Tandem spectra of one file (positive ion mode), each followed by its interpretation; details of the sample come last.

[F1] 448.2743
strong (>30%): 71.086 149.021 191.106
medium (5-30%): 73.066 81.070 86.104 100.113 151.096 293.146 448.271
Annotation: Tentative composition C25H38NO6+. This scan alone may not settle the call. Retention time: 10.0 min.
Ranked candidates for C25H34O6 [M+NH4]+: Budesonide, CCCC1OC2CC3C4CCC5=CC(=O)C=CC5(C)C4C(O)CC3(C)C2(C(=O)CO)O1 14%; something else 86%
Peak formulas, by exact mass: 71.086 C5H11+; 81.070 C6H9+; 151.096 C6H15O4+; 191.106 C12H15O2+; 448.271 precursor

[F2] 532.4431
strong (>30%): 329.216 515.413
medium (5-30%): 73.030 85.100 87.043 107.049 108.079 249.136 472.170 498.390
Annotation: Formula candidates: C30H62NO4S+, score 0.09. Losses from the precursor: NH3 to 515.413. Fragments with one fitting formula: 87.043 C4H7O2+, 85.100 C6H13+. Retention time: 10.4 min.

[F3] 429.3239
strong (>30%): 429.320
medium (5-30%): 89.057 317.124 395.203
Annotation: Tentative composition C24H45O6+. Retention time: 10.5 min.

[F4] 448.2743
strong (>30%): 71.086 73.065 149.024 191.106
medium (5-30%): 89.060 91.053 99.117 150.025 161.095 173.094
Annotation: Fragments with one fitting formula: 99.117 C7H15+, 89.060 C4H9O2+, 73.065 C4H9O+, 71.086 C5H11+. Commonly read as 89.060 (polyethylene glycol unit), though other structures fit. Retention time: 10.5 min.

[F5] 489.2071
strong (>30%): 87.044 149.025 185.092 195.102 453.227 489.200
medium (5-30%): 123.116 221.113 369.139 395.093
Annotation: Losses from the precursor: HCl to 453.227. Fragments with one fitting formula: 123.116 C9H15+, 87.044 C4H7O2+. Retention time: 10.7 min.

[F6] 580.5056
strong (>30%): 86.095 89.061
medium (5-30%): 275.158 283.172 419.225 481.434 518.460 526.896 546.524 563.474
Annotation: Losses from the precursor: NH3 to 563.474. Fragments with one fitting formula: 86.095 C5H12N+. Commonly read as 86.095 (leucine or isoleucine immonium), though other structures fit. Retention time: 10.8 min.

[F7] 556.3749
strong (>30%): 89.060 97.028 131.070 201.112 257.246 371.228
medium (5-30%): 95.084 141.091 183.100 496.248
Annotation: Fragments with one fitting formula: 141.091 C8H13O2+, 89.060 C4H9O2+. Commonly read as 89.060 (polyethylene glycol unit), though other structures fit. Retention time: 10.9 min.

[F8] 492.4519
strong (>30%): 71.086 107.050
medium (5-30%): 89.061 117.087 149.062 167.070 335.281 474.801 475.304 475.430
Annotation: Fragments with one fitting formula: 107.050 C7H7O+, 71.086 C5H11+. Retention time: 10.9 min.

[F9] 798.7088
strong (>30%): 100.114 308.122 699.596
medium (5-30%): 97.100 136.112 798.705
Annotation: Fragments with one fitting formula: 136.112 C9H14N+, 97.100 C7H13+. Retention time: 11.1 min.

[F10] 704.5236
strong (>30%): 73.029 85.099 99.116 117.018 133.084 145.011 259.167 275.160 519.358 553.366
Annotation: Fragments with one fitting formula: 73.029 C3H5O2+. Retention time: 11.1 min.

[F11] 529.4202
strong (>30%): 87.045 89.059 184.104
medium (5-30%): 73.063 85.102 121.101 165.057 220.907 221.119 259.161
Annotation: Tentative composition C26H58NO9+. The selected precursor is its M+1 isotope peak. Retention time: 11.1 min.

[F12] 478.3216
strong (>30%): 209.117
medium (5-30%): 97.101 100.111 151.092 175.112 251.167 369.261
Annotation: Fragments with one fitting formula: 100.111 C6H14N+, 97.101 C7H13+. Retention time: 11.2 min.

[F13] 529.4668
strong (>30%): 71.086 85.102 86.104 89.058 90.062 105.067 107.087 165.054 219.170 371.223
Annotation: Fragments with one fitting formula: 85.102 C6H13+, 71.086 C5H11+. Retention time: 11.3 min.

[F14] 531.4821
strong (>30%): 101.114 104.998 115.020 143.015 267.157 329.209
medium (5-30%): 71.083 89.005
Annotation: Tentative composition C35H63O3+. This ion alone may not settle the call. Much of the strong signal is not assigned to this ion. Retention time: 11.4 min.

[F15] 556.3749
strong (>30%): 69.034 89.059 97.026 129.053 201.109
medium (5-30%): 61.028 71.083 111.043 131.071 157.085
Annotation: Tentative composition C26H54NO11+. Much of the strong signal is not assigned to this ion. Retention time: 11.7 min.

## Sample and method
MS platform: 6560 Q-TOF LC/MS
Study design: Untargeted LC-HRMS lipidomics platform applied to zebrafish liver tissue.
Run type: pooled QC
Data set: Lipidomics of zebrafish liver tissues
